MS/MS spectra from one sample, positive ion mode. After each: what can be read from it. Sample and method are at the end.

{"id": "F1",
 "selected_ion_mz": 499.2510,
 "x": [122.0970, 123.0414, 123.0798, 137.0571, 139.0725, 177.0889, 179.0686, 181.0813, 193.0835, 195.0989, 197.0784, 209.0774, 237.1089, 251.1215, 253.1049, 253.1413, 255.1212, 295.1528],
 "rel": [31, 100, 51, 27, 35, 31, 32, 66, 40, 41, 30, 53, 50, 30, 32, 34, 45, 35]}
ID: Fragments with one fitting formula: 122.0970 C8H12N+. It comes off at 6.6 min.

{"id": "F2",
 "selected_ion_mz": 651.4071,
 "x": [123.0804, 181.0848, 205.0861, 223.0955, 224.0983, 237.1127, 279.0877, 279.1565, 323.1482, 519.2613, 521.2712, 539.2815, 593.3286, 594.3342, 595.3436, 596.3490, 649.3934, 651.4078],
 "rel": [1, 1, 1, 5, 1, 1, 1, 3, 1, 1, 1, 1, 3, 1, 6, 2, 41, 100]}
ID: Neutral losses: C4H8 to 595.3436. Formula candidates: C34H60NaO10+ 0.13. It comes off at 6.7 min.

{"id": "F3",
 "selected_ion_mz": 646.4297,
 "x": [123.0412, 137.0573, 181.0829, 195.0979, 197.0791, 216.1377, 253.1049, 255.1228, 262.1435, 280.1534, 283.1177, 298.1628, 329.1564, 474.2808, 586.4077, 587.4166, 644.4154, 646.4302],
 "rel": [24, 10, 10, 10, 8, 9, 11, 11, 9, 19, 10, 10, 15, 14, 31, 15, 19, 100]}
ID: Neutral losses: C2H4O2 to 586.4077. Formula candidates: C35H61NNaO8+ 0.11. It comes off at 6.7 min.

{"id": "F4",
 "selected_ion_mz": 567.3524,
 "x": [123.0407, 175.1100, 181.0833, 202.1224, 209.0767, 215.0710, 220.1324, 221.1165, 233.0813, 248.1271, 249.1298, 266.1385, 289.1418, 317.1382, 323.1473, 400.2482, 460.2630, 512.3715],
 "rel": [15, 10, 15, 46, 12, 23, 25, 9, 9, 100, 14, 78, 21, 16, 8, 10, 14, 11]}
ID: Unknown. It comes off at 6.8 min.

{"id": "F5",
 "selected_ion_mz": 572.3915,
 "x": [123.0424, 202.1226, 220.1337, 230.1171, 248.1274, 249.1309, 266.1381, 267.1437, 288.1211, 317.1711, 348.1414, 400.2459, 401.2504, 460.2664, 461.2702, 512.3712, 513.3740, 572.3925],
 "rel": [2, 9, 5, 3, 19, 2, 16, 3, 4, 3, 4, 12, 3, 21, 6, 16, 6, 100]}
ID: Neutral losses: C2H4O2 to 512.3712. It comes off at 6.8 min.

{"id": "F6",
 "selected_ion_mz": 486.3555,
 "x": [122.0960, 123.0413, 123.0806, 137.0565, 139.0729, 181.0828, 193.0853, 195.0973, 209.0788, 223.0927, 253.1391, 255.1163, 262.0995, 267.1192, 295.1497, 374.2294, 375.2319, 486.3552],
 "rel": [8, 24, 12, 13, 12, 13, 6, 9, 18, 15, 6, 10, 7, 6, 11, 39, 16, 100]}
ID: Fragments with one fitting formula: 122.0960 C8H12N+. It comes off at 6.9 min.

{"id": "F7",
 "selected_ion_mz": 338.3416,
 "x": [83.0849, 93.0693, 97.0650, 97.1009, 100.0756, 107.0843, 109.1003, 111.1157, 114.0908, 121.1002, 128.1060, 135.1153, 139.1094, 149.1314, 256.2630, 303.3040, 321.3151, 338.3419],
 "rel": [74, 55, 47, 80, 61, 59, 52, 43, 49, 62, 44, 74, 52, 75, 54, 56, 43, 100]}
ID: Neutral losses: NH3 to 321.3151, H2O + NH3 to 303.3040. Assigned ions: 149.1314 C11H17+, 97.1009 C7H13+. Ion C22H44NO+, likely [M+H]+ of C22H43NO; structure open. Likely class: Fatty Acyls. It comes off at 6.9 min.

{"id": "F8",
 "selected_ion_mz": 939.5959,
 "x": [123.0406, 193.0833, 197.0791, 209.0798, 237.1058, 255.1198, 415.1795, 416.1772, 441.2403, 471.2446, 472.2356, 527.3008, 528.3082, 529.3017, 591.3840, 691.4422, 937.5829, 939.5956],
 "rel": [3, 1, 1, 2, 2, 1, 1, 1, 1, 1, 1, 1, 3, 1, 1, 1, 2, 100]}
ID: [M+Na]+ of C56H84O10; best candidate, uncertain: CC(C)(C)c1cc(CCC(=O)OCC(CO)(COC(=O)CCc2cc(C(C)(C)C)c(O)c(C(C)(C)C)c2)COC(=O)CCc2cc(C(C)(C)C)c(O)c(C(C)(C)C)c2)cc(C(C)(C)C)c1O. Another ion of the same compound would help confirm this. It comes off at 7.0 min.

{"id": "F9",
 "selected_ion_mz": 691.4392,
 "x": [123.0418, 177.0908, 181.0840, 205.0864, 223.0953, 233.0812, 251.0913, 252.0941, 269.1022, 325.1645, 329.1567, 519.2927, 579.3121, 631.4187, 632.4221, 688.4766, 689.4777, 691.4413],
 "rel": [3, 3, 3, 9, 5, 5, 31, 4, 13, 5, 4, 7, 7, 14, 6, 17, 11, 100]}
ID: Neutral losses: C2H4O2 to 631.4187. Fragments: 579.3121 C29H48NaO10+, 519.2927 C27H44NaO8+, 325.1645 C17H25O6+, 269.1022 C13H17O6+, 251.0913 C13H15O5+, 205.0864 C12H13O3+. Ion C37H64NaO10+, likely [M+Na]+ of C37H64O10; structure open. It comes off at 7.0 min.

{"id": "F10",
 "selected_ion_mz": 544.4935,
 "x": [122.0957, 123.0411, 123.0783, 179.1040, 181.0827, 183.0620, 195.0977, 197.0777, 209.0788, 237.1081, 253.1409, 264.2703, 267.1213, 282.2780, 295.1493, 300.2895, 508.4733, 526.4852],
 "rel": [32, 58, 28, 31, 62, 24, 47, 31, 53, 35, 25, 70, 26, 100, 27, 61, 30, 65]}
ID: Neutral losses: 2 H2O to 508.4733. Fragment formulas: 526.4852 C32H64NO4+, 508.4733 C32H62NO3+, 300.2895 C18H38NO2+, 282.2780 C18H36NO+, 122.0957 C8H12N+. Ion C32H66NO5+, likely [M+H]+ of C32H65NO5; structure open. It comes off at 7.1 min.

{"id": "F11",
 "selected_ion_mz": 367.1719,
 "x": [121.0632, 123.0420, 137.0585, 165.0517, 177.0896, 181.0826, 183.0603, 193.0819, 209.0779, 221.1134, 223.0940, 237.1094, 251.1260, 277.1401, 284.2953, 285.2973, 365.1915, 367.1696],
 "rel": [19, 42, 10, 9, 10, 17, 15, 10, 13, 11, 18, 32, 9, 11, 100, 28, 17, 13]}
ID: Neutral losses: C6H10O4 to 221.1134. Ion formula probably C17H28NaO7+. The call may need more than this one scan. It comes off at 7.2 min.

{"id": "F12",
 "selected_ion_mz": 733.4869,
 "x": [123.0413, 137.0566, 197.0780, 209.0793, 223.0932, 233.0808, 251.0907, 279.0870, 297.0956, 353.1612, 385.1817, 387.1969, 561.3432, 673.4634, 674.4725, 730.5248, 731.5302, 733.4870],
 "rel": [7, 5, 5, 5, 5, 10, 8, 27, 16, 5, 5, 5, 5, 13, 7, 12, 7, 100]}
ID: Neutral losses: C2H4O2 to 673.4634. It comes off at 7.5 min.

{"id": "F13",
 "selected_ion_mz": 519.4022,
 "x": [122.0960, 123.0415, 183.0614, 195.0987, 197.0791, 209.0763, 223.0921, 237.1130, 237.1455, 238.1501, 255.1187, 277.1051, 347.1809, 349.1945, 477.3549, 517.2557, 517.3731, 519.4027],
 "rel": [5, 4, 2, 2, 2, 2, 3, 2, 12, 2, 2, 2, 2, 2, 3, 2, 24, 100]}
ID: Neutral losses: C3H6 to 477.3549. Fragments with one fitting formula: 122.0960 C8H12N+. It comes off at 7.6 min.

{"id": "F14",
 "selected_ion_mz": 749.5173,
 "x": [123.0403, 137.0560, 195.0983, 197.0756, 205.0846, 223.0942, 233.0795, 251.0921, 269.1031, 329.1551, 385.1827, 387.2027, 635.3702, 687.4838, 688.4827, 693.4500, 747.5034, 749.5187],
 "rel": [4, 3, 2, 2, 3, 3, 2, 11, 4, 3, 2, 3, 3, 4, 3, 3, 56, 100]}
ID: Formula candidates: C41H74NaO10+ 0.10. It comes off at 7.6 min.

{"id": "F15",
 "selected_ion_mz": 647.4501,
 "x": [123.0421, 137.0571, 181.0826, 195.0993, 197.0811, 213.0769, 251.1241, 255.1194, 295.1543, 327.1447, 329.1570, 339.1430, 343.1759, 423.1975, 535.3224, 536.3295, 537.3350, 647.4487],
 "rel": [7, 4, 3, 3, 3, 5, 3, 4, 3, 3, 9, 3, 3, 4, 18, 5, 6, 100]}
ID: Formula candidates: C36H64NaO8+ 0.20. It comes off at 7.6 min.

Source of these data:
Instrument: impact HD
Study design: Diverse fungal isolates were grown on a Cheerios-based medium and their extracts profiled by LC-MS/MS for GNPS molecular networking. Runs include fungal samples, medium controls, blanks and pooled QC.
Run type: blank
Title: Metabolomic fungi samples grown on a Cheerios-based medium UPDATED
